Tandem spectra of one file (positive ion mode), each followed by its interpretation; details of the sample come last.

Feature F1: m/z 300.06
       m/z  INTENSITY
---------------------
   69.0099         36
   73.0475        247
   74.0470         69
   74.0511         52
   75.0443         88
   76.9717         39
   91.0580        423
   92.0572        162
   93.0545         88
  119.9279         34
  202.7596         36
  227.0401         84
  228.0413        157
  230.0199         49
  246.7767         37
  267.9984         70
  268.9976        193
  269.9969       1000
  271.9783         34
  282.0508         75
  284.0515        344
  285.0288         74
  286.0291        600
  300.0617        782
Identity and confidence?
Not annotated. RT 0.2 min.

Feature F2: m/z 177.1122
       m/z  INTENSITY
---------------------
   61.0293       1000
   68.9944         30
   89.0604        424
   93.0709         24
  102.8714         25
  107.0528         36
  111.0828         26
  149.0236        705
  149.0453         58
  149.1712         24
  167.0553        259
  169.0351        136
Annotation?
Likely inorganic or metal-containing ion. This scan alone may not settle the call. RT 0.0 min.

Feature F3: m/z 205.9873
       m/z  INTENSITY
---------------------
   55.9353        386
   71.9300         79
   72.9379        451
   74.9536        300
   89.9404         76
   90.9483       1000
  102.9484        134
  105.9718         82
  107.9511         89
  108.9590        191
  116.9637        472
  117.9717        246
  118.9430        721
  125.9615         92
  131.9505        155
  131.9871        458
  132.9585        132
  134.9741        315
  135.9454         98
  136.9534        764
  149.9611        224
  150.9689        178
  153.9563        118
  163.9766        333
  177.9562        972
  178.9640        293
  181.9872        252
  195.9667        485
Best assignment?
Likely inorganic or metal-containing ion. RT 0.2 min.

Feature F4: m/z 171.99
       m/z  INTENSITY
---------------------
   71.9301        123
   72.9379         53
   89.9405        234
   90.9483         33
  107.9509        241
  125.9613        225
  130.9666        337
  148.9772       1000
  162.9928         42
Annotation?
Likely inorganic or metal-containing ion. RT 0.2 min.

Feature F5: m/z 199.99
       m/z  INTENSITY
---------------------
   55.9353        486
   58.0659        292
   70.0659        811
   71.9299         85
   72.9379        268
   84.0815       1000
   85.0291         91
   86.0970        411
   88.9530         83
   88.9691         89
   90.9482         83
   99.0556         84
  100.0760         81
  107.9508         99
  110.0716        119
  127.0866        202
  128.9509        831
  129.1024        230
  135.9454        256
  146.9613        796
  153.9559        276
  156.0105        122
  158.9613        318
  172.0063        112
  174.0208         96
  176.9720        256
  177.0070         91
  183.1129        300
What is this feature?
Probably not a sample metabolite as such: iron adduct ion, FeC8H9ONa+. RT 0.2 min.

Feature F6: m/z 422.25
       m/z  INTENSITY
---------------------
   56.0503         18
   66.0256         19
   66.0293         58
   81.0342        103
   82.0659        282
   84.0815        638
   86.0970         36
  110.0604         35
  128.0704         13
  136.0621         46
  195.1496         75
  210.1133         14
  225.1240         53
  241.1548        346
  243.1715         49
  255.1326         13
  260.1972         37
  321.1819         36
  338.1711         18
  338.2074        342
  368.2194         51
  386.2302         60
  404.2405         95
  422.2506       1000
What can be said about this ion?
Unassigned. RT 0.3 min.

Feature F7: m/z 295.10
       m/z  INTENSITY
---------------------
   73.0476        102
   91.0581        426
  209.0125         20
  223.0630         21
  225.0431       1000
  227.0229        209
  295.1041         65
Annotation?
Likely siloxane background ion. RT 0.2 min.

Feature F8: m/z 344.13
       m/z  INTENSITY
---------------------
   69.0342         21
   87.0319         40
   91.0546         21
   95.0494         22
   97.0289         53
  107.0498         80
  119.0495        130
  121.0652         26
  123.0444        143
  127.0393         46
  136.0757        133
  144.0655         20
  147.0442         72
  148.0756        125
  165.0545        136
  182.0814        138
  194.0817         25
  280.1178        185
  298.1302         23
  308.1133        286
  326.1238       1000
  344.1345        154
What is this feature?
Not annotated. RT 0.3 min.

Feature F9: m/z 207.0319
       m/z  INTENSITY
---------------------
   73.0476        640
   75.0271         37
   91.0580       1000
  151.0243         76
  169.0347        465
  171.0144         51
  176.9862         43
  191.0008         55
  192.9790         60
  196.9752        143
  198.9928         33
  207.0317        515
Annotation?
Likely metal adduct ion. RT 0.0 min.

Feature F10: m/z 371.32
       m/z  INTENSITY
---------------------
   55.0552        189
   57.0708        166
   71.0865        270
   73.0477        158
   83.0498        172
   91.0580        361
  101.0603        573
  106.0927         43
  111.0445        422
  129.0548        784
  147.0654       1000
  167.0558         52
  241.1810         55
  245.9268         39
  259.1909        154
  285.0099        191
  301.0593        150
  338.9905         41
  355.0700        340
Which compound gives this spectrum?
Unassigned. RT 0.1 min.

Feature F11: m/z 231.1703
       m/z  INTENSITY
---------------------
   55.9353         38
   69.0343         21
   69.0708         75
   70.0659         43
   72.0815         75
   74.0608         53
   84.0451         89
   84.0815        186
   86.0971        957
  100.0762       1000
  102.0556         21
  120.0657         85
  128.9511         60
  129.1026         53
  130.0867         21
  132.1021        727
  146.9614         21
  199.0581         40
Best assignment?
Not annotated. RT 0.3 min.

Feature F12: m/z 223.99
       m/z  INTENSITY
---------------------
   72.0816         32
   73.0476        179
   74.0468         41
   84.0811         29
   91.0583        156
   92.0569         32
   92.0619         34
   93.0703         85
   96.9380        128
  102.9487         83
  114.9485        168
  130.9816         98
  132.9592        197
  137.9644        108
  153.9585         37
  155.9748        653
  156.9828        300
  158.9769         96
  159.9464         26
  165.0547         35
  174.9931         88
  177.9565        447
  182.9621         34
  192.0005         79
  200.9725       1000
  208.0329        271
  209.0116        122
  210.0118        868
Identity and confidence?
Likely inorganic or metal-containing ion. RT 0.2 min.

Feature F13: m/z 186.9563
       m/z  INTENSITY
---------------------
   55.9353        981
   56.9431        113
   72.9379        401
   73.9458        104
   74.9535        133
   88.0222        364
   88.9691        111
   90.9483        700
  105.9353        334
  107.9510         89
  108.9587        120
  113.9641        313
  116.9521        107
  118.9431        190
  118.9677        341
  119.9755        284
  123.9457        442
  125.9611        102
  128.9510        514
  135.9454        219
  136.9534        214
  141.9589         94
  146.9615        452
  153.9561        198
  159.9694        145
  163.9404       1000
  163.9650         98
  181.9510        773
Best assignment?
Likely inorganic or metal-containing ion. RT 0.2 min.

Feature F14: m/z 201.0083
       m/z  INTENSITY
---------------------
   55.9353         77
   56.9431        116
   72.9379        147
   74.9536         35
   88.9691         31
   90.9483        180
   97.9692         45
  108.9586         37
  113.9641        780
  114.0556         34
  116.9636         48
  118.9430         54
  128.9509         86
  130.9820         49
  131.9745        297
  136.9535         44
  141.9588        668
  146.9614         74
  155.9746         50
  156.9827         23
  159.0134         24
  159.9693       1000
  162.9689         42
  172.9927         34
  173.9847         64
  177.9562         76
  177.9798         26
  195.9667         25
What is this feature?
Likely inorganic or metal-containing ion. RT 0.2 min.

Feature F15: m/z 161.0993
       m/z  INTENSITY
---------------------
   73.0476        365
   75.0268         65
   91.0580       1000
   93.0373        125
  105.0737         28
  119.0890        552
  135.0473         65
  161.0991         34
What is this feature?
Unassigned. RT 0.1 min.

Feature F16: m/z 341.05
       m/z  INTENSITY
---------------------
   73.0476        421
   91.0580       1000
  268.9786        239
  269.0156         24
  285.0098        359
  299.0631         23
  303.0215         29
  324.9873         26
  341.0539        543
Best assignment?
Likely metal adduct ion. RT 0.1 min.

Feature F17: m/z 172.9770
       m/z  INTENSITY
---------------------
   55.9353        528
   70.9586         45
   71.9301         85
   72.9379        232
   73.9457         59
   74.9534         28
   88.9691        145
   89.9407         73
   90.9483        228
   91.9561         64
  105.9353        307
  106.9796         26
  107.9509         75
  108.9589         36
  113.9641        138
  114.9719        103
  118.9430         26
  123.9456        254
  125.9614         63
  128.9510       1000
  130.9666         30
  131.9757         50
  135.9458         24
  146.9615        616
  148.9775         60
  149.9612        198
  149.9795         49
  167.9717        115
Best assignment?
Likely inorganic or metal-containing ion. RT 0.2 min.

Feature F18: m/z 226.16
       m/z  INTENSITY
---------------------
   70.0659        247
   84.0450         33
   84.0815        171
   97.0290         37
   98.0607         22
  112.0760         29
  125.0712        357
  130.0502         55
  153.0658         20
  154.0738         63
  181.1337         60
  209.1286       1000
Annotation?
No annotation. RT 0.3 min.

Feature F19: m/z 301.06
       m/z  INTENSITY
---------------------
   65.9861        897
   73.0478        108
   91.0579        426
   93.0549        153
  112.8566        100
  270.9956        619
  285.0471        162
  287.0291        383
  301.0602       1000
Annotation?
Likely inorganic or metal-containing ion. This scan alone may not settle the call. RT 0.1 min.

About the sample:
Acquired on: Q Exactive Plus
Preparation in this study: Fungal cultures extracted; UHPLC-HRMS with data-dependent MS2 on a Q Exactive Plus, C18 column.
Run details: method: UHPLC-HRMS ddMS2 C18 Q Exactive Plus; run type: medium control
Study: environmental fungi dataset 01
